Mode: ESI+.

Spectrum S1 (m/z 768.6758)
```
- 81.0700:20 C6H9+
- 83.0857:14 C6H11+
- 84.8693:3
- 85.1014:20 C6H13+
- 95.0856:33 C7H11+
- 97.1014:15 C7H13+
- 102.9364:3
- 109.1013:91 C8H13+
- 119.0863:4 C9H11+
- 123.1168:5 C9H15+
- 137.0957:3
- 155.1071:6 C9H15O2+
- 173.1178:17 C9H17O3+
- 175.9876:3
- 199.9828:3
- 467.3735:82 C28H51O5+
- 491.3728:4
- 495.4049:100 C30H55O5+
- 579.5334:55 C37H71O4+ (C9H19NO3 lost)
- 594.6501:3
```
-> Best ion formula, uncertain: C46H90NO7+. RT 21.3 min.

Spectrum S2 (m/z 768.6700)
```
- 81.0701:24 C6H9+
- 83.0857:18 C6H11+
- 85.1014:12 C6H13+
- 95.0856:33 C7H11+
- 97.0897:2
- 97.1011:11 C7H13+
- 103.0058:2
- 103.9948:3
- 109.1013:73 C8H13+
- 111.1171:3
- 119.0855:5 C9H11+
- 123.1172:6 C9H15+
- 137.1321:3
- 155.1071:6 C9H15O2+
- 168.1488:3
- 171.2046:2
- 173.1169:18 C9H17O3+
- 239.2371:3
- 303.3682:3
- 467.3730:100 C28H51O5+
- 493.1622:3
- 495.3350:5
- 495.4043:93 C30H55O5+
- 520.1977:3
- 579.5355:51 C37H71O4+ (C9H19NO3 lost)
- 719.0571:3
```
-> Best ion formula, uncertain: C46H90NO7+. RT 21.3 min.

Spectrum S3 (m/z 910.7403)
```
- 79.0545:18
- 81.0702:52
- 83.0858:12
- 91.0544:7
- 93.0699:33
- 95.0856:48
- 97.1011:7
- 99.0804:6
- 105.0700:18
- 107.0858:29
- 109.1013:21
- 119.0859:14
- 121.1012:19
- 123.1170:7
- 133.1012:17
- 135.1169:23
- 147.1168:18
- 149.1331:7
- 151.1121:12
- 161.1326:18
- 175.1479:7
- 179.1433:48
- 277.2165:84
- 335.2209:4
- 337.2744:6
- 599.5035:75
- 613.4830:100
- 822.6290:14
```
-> By mass alone: 161.1326 C12H17+, 151.1121 C10H15O+, 149.1331 C11H17+, 147.1168 C11H15+, 135.1169 C10H15+, 133.1012 C10H13+, 123.1170 C9H15+, 121.1012 C9H13+, 119.0859 C9H11+, 109.1013 C8H13+, 107.0858 C8H11+, 105.0700 C8H9+, 97.1011 C7H13+, 95.0856 C7H11+, 93.0699 C7H9+, 91.0544 C7H7+, 83.0858 C6H11+, 81.0702 C6H9+, 79.0545 C6H7+. RT 21.3 min.

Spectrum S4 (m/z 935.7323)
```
- 79.0545:6 C6H7+
- 81.0701:12 C6H9+
- 93.0700:11 C7H9+
- 95.0856:23 C7H11+
- 107.0856:5 C8H11+
- 121.1013:7 C9H13+
- 299.2905:6
- 310.1052:5 C15H18O7+•
- 335.2182:34 C18H32NaO4+
- 490.0540:6
- 655.4911:7
- 805.5931:9 C49H82NaO7+ (C8H18O lost)
- 847.6419:29 C52H88NaO7+ (C5H12O lost)
- 917.7208:10 C57H98NaO7+ (H2O lost)
- 935.7318:100 C57H100NaO8+ (precursor)
```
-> Best ion formula, uncertain: C57H100NaO8+. RT 21.3 min.

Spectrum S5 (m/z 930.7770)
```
- 79.0545:44 C6H7+
- 81.0700:100 C6H9+
- 83.0857:42 C6H11+
- 91.0544:24 C7H7+
- 93.0701:63 C7H9+
- 95.0856:95 C7H11+
- 97.1013:25 C7H13+
- 105.0698:27 C8H9+
- 107.0857:32 C8H11+
- 109.1012:45 C8H13+
- 119.0855:33 C9H11+
- 121.1011:41 C9H13+
- 123.1168:23 C9H15+
- 133.1014:23 C10H13+
- 135.1164:31 C10H15+
- 145.1009:11 C11H13+
- 147.1169:21 C11H15+
- 149.1325:11 C11H17+
- 161.1331:27 C12H17+
- 175.1491:18 C13H19+
- 277.2169:43 C18H29O2+
- 339.2905:24 C21H39O3+
- 597.4890:21 C39H65O4+
- 599.5079:34
- 601.5184:52 C39H69O4+
- 613.4799:23 C39H65O5+
- 615.4991:24 C39H67O5+
- 633.5047:12
```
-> Best ion formula, uncertain: C57H104NO8+. RT 21.3 min.

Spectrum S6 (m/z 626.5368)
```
- 76.0817:4
- 81.0700:27 C6H9+
- 83.0857:18 C6H11+
- 85.1015:5 C6H13+
- 95.0858:45 C7H11+
- 97.1014:4 C7H13+
- 99.0803:7 C6H11O+
- 107.0854:9 C8H11+
- 109.1015:21 C8H13+
- 113.0955:5 C7H13O+
- 121.1017:7 C9H13+
- 123.1167:7 C9H15+
- 135.1171:7 C10H15+
- 141.1274:7 C9H17O+
- 147.1180:4
- 153.1274:6 C10H17O+
- 169.1589:22 C11H21O+
- 183.1381:76 C11H19O2+
- 243.2112:5 C18H27+
- 251.2372:21 C17H31O+
- 279.2320:24 C18H31O2+
- 313.2732:96 C19H37O3+
- 353.2683:43 C21H37O4+
- 548.3716:6
- 591.4975:100 C37H67O5+ (H2O + NH3 lost)
```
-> Likely formula C37H68O6 ([M+NH4]+, ion C37H72NO6+). (p = 0.97). RT 21.4 min.

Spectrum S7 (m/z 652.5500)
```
- 79.0545:8 C6H7+
- 81.0702:39 C6H9+
- 83.0857:18 C6H11+
- 93.0700:10 C7H9+
- 95.0856:41 C7H11+
- 97.1015:21 C7H13+
- 107.0855:10 C8H11+
- 109.1012:33 C8H13+
- 111.1167:3
- 121.1012:20 C9H13+
- 123.1167:12 C9H15+
- 135.1168:18 C10H15+
- 141.1272:5 C9H17O+
- 149.1328:9 C11H17+
- 153.1273:14 C10H17O+
- 163.1486:5 C12H19+
- 169.1588:17 C11H21O+
- 183.1382:52 C11H19O2+
- 233.2262:5 C17H29+
- 243.2103:5 C18H27+
- 251.2367:21 C17H31O+
- 261.2210:5 C18H29O+
- 265.2539:3
- 279.2323:20 C18H31O2+
- 337.2732:23 C21H37O3+
- 339.2898:100 C21H39O3+
- 353.2693:41 C21H37O4+
- 617.5146:95 C39H69O5+ (H2O + NH3 lost)
```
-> Best ion formula, uncertain: C39H74NO6+. RT 21.4 min.

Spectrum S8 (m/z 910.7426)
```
- 79.0546:13 C6H7+
- 81.0702:48 C6H9+
- 91.0541:14 C7H7+
- 93.0701:23 C7H9+
- 95.0495:4 C6H7O+
- 95.0856:29 C7H11+
- 99.0807:4 C6H11O+
- 105.0699:18 C8H9+
- 107.0857:19 C8H11+
- 109.1014:25 C8H13+
- 117.0700:5 C9H9+
- 119.0857:13 C9H11+
- 121.1012:24 C9H13+
- 123.1174:12 C9H15+
- 133.1017:15 C10H13+
- 135.1169:19 C10H15+
- 149.1331:8 C11H17+
- 151.1115:8 C10H15O+
- 161.1320:7 C12H17+
- 171.1167:4 C13H15+
- 179.1434:34 C12H19O+
- 259.2053:5 C18H27O+
- 277.2161:73 C18H29O2+
- 599.5034:63
- 613.4828:100
- 615.4979:4
- 822.6298:20
- 892.7084:5
```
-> Best ion formula, uncertain: C55H101NNaO7+. This ion alone may not settle the call. (p = 0.78). RT 21.4 min.

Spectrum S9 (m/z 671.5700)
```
- 77.0058:7 C2H5OS+
- 83.0858:7 C6H11+
- 85.1013:21 C6H13+
- 89.0063:2
- 97.1013:12 C7H13+
- 105.0006:100 C3H5O2S+
- 111.1171:8 C8H15+
- 123.0109:3
- 180.0394:2
- 401.2722:3
- 596.9721:2
```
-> Best ion formula, uncertain: C40H79O5S+. (p = 0.50). RT 21.4 min.

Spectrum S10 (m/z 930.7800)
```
- 79.0544:34 C6H7+
- 81.0702:100 C6H9+
- 83.0859:29 C6H11+
- 91.0542:11 C7H7+
- 93.0698:48 C7H9+
- 95.0856:75 C7H11+
- 97.1013:24 C7H13+
- 105.0698:12 C8H9+
- 107.0857:39 C8H11+
- 109.1012:45 C8H13+
- 119.0857:14 C9H11+
- 121.1012:35 C9H13+
- 123.1171:9 C9H15+
- 131.0856:10 C10H11+
- 133.1011:13 C10H13+
- 135.1169:42 C10H15+
- 139.1113:13 C9H15O+
- 145.1013:14 C11H13+
- 147.1170:14 C11H15+
- 149.1324:14 C11H17+
- 159.1164:9 C12H15+
- 161.1333:10 C12H17+
- 261.2211:11 C18H29O+
- 277.2164:44 C18H29O2+
- 337.2726:10 C21H37O3+
- 599.5051:26 C39H67O4+
- 601.5220:55 C39H69O4+
- 615.5008:14 C39H67O5+
```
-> Best ion formula, uncertain: C57H104NO8+. RT 21.4 min.

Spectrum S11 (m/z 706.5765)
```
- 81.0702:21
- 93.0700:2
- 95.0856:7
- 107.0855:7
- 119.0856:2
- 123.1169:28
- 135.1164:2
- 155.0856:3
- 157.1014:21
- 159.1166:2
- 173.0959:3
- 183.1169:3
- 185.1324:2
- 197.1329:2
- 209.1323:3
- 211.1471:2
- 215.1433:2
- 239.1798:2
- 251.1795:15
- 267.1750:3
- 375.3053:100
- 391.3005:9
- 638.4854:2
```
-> By mass alone: 157.1014 C12H13+, 123.1169 C9H15+, 107.0855 C8H11+, 95.0856 C7H11+, 81.0702 C6H9+. Candidate ion formulas, none certain: C46H76NO4+ (score 0.31, explains 94%). RT 21.4 min.

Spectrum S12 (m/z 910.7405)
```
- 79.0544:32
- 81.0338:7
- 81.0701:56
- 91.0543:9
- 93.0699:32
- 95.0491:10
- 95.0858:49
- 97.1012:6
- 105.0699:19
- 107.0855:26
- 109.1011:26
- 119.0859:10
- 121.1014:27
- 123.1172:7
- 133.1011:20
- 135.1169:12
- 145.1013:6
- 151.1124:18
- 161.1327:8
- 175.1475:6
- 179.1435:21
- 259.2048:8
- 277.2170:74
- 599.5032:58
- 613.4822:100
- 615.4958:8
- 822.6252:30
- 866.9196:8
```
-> By mass alone: 161.1327 C12H17+, 151.1124 C10H15O+, 145.1013 C11H13+, 135.1169 C10H15+, 133.1011 C10H13+, 123.1172 C9H15+, 121.1014 C9H13+, 119.0859 C9H11+, 109.1011 C8H13+, 107.0855 C8H11+, 105.0699 C8H9+, 97.1012 C7H13+, 95.0858 C7H11+, 93.0699 C7H9+, 91.0543 C7H7+, 81.0701 C6H9+, 81.0338 C5H5O+, 79.0544 C6H7+. RT 21.5 min.

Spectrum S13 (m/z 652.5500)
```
- 79.0544:7 C6H7+
- 81.0701:34 C6H9+
- 83.0856:18 C6H11+
- 93.0700:8 C7H9+
- 95.0855:34 C7H11+
- 97.1011:16 C7H13+
- 99.0803:5 C6H11O+
- 107.0855:12 C8H11+
- 109.1013:20 C8H13+
- 119.0860:4 C9H11+
- 121.1010:19 C9H13+
- 123.1166:5 C9H15+
- 135.1171:23 C10H15+
- 137.1314:4
- 147.1169:4 C11H15+
- 149.1326:7 C11H17+
- 153.1276:14 C10H17O+
- 163.1481:6 C12H19+
- 169.1235:4
- 177.1645:6 C13H21+
- 243.2114:5 C18H27+
- 261.2219:16 C18H29O+
- 279.0021:4
- 279.2312:27 C18H31O2+
- 284.2920:5
- 339.2895:100 C21H39O3+
- 353.2681:33 C21H37O4+
- 617.5134:66 C39H69O5+ (H2O + NH3 lost)
```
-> Best ion formula, uncertain: C39H74NO6+. RT 21.5 min.

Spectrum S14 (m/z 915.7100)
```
- 79.0542:5 C6H7+
- 81.0701:8 C6H9+
- 95.0856:11 C7H11+
- 172.9026:5
- 317.2102:48
- 329.8955:6
- 522.1605:6
- 560.3284:5
- 635.4626:28 C39H64NaO5+
- 915.7068:100 C57H96NaO7+ (precursor)
```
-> Best ion formula, uncertain: C57H96NaO7+. RT 21.5 min.

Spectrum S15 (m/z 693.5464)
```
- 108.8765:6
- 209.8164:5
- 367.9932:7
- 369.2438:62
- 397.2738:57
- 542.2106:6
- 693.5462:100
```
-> Candidate ion formulas, none certain: C45H73O5+ (score 0.36, explains 61%). RT 21.5 min.

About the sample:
Sample origin: Fusarium culmorum
Acquired on: Q-Exactive
Preparation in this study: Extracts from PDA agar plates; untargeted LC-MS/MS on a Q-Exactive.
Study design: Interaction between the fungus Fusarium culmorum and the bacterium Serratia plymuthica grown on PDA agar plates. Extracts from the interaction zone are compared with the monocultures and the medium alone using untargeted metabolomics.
Treatment: monoculture
Medium: PDA agar
Data set: Fusarium - Serratia Interaction
